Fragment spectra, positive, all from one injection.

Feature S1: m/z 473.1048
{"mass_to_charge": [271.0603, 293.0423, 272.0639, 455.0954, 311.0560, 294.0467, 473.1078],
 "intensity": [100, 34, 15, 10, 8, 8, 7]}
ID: Likely formula C21H22O11 ([M+Na]+, ion C21H22NaO11+). (p = 0.80). tR 3.2 min.
Assigned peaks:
- 271.0603 C15H11O5+
- 293.0423 C15H10NaO5+ loss of C6H12O6
- 311.0560 C17H11O6+ loss of C4H11NaO5
- 455.0954 C21H20NaO10+ loss of H2O
- 473.1078 C21H22NaO11+ precursor

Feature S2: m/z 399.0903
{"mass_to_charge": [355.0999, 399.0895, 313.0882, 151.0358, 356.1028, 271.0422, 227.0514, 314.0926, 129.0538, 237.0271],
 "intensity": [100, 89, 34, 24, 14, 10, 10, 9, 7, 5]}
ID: Tentatively Furaneol 4-(6-malonylglucoside), CC1=C(OC2OC(COC(=O)CC(=O)O)C(O)C(O)C2O)C(=O)C(C)O1 or a related isomer (C15H20O11, [M+Na]+). (p = 0.56). tR 2.7 min.
Possible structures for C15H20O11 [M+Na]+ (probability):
- 0.56 Furaneol 4-(6-malonylglucoside), CC1=C(OC2OC(COC(=O)CC(=O)O)C(O)C(O)C2O)C(=O)C(C)O1
- 0.09 CC1=C(OC2OC(COC(=O)CC(=O)O)C(O)C(O)C2O)OC(C)C1=O
- 0.35 none of these
Assigned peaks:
- 129.0538 C6H9O3+
- 151.0358 C6H8NaO3+
- 227.0514 C8H12NaO6+ loss of C7H8O5
- 271.0422 C9H12NaO8+ loss of C6H8O3
- 313.0882 C12H18NaO8+ loss of C3H2O3
- 355.0999 C14H20NaO9+ loss of CO2
- 399.0895 C15H20NaO11+ precursor

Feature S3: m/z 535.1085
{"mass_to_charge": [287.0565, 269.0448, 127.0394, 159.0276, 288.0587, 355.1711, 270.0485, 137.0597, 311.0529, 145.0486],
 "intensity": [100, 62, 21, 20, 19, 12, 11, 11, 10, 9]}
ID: Composition C24H23O14+; not identified further. A better scan would help confirm this. tR 4.1 min.

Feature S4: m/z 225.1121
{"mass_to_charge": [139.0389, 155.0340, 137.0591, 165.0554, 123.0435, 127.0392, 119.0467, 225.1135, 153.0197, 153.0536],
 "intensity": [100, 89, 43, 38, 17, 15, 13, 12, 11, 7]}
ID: Tentatively 2,4,6-trihydroxyphenylhexan-1-one, CCCCCC(=O)c1c(O)cc(O)cc1O (C12H16O4, [M+H]+). Likely class: Organooxygen compounds. (p = 0.62). tR 4.7 min.
Possible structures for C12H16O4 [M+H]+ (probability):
- 0.62 2,4,6-trihydroxyphenylhexan-1-one, CCCCCC(=O)c1c(O)cc(O)cc1O
- 0.38 none of these
Assigned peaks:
- 123.0435 C7H7O2+ loss of C5H10O2
- 127.0392 C6H7O3+ loss of C6H10O
- 137.0591 C8H9O2+ loss of C4H8O2
- 139.0389 C7H7O3+ loss of C5H10O
- 153.0536 C8H9O3+ loss of C4H8O
- 155.0340 C7H7O4+ loss of C5H10
- 165.0554 C9H9O3+ loss of C3H8O
- 225.1135 C12H17O4+ precursor

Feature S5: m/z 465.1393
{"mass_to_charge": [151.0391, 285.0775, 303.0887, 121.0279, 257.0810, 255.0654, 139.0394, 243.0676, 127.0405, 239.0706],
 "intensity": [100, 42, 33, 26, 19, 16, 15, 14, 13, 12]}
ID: Likely formula C22H24O11 ([M+H]+, ion C22H25O11+). (p = 0.87). tR 2.8 min.
Assigned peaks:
- 121.0279 C7H5O2+
- 139.0394 C7H7O3+
- 151.0391 C8H7O3+
- 239.0706 C15H11O3+
- 255.0654 C15H11O4+
- 257.0810 C15H13O4+

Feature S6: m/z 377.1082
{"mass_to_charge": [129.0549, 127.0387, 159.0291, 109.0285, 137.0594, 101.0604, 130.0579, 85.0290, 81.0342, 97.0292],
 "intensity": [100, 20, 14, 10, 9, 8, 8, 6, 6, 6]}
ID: Tentatively Furaneol 4-(6-malonylglucoside), CC1=C(OC2OC(COC(=O)CC(=O)O)C(O)C(O)C2O)C(=O)C(C)O1 or a related isomer (C15H20O11, [M+H]+). (p = 0.53). tR 2.6 min.
Possible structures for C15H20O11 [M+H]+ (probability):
- 0.53 Furaneol 4-(6-malonylglucoside), CC1=C(OC2OC(COC(=O)CC(=O)O)C(O)C(O)C2O)C(=O)C(C)O1
- 0.05 CC1=C(OC2OC(COC(=O)CC(=O)O)C(O)C(O)C2O)OC(C)C1=O
- 0.42 none of these
Assigned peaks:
- 81.0342 C5H5O+
- 85.0290 C4H5O2+
- 97.0292 C5H5O2+
- 101.0604 C5H9O2+
- 109.0285 C6H5O2+
- 127.0387 C6H7O3+
- 129.0549 C6H9O3+
- 137.0594 C8H9O2+
- 159.0291 C6H7O5+

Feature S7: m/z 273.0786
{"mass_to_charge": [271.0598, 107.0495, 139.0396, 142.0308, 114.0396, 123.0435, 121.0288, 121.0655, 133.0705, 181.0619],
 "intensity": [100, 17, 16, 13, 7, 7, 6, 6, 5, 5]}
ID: Fragments with one fitting formula: 139.0396 C7H7O3+, 121.0655 C8H9O+, 107.0495 C7H7O+. tR 3.5 min.

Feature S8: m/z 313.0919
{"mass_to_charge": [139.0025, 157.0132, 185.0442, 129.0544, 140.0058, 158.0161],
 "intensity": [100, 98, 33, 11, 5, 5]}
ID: Tentative composition C14H17O8+. (p = 0.67). tR 3.9 min.
Assigned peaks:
- 129.0544 C6H9O3+ loss of C8H8O5
- 157.0132 C6H5O5+ loss of C8H12O3
- 185.0442 C8H9O5+ loss of C6H8O3

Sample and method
Source given for the study: food metagenome
MS platform: maXis
Sample metadata: method: C18 reverse phase, positive ESI, maXis Impact HD; material: food
Dataset: GFOP - Food - Plate1-26;28
Tags: Food, Global FoodOmics, GFOP, Beverage
